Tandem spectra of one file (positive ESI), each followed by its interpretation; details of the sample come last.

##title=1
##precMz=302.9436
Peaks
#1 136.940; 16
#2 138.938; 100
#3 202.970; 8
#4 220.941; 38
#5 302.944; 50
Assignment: Reads as inorganic or metal-containing ion. tR 0.4 min.

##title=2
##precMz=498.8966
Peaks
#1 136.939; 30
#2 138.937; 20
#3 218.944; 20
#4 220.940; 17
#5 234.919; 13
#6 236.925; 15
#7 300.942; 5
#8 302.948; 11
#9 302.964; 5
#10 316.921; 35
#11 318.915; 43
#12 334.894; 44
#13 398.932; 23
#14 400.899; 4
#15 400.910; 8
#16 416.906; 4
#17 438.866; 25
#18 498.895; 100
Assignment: Reads as inorganic or metal-containing ion. tR 0.4 min.

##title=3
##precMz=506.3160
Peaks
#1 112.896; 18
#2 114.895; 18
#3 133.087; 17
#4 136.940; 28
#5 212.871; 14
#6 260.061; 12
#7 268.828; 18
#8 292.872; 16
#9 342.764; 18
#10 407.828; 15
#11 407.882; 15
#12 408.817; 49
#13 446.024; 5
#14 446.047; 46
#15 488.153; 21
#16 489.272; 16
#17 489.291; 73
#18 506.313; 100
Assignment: Mass differences fit NH3 to 489.291. By mass alone: 133.087 C6H13O3+. Often a marker: 133.087 (polyethylene glycol unit); isomers are possible. tR 0.4 min.

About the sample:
Sample origin: Homo sapiens
Run details: treatment: before acute exercise; method: QTOF positive mode; material: subcutaneous adipose tissue
Data set: Metabolomics Workbench ST000777 - GNPS - Metabolic Adaptations to Chronic and Acute Exercise in Overweight Adults (ATX-Study) preliminary data
